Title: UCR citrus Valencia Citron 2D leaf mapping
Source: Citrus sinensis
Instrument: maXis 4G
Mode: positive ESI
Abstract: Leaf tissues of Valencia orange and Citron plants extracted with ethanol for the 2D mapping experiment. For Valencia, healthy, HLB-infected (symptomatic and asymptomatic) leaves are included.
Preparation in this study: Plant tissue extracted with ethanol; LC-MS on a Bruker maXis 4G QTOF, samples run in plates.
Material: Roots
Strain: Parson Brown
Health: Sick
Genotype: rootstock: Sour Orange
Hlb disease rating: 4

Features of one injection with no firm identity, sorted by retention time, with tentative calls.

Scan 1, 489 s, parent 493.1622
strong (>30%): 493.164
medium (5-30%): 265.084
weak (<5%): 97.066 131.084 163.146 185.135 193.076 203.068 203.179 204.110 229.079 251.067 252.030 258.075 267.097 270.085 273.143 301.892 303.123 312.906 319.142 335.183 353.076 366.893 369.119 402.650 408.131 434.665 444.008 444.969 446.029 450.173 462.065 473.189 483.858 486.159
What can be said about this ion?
Likely formula C29H26O6 ([M+Na]+, ion C29H26NaO6+). This scan alone may not settle the call. Estimated probability 0.77.
Assigned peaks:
  m/z 493.164 C29H26NaO6+ (precursor)
  m/z 353.076 C21H14NaO4+
  m/z 303.123 C17H19O5+
  m/z 267.097 C15H16NaO3+
  m/z 97.066 C6H9O+

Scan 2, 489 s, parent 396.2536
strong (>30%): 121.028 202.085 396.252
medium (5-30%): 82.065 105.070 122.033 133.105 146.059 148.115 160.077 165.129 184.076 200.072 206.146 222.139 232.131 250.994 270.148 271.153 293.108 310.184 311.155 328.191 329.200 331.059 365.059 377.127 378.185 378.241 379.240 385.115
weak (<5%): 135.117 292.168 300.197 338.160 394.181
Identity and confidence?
Best ion formula, uncertain: C25H34NO3+. Estimated probability 0.84.
Assigned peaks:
  m/z 396.252 C25H34NO3+ (precursor)
  m/z 378.241 C25H32NO2+ loss of H2O
  m/z 328.191 C20H26NO3+ loss of C5H8
  m/z 300.197 C19H26NO2+ loss of C6H8O
  m/z 292.168 C20H22NO+
  m/z 270.148 C17H20NO2+
  m/z 232.131 C14H18NO2+
  m/z 202.085 C12H12NO2+
  m/z 200.072 C12H10NO2+
  m/z 184.076 C12H10NO+
  m/z 146.059 C9H8NO+
  m/z 135.117 C10H15+
  m/z 121.028 C7H5O2+
  m/z 105.070 C8H9+
  m/z 82.065 C5H8N+
Ranked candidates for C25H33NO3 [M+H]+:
  Aurachin A, CC(C)=CCCC(C)=CCCC(C)(O)C1Cc2c(c(C)[n+]([O-])c3ccccc23)O1, p=14%
  N-(3-acetylphenyl)-4-decoxybenzamide, CCCCCCCCCCOc1ccc(C(=O)Nc2cccc(C(C)=O)c2)cc1, p=5%
  Aurachin H, CC(C)=CCCC(C)=CCCC(C)(O)C1Cc2c(c3ccccc3[n+]([O-])c2C)O1, p=3%
  none of these, p=78%

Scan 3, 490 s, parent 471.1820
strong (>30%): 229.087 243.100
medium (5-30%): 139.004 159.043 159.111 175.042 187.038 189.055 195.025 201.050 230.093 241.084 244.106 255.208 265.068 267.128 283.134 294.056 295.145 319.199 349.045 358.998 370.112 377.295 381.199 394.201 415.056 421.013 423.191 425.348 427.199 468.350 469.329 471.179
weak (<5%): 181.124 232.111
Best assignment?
Likely formula C29H26O6 ([M+H]+, ion C29H27O6+). This scan alone may not settle the call. Estimated probability 0.71.
Assigned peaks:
  m/z 471.179 C29H27O6+ (precursor)
  m/z 295.145 C23H19+
  m/z 283.134 C18H19O3+
  m/z 265.068 C13H13O6+
  m/z 243.100 C15H15O3+
  m/z 241.084 C15H13O3+
  m/z 229.087 C14H13O3+
  m/z 189.055 C11H9O3+
  m/z 187.038 C11H7O3+
  m/z 159.043 C10H7O2+
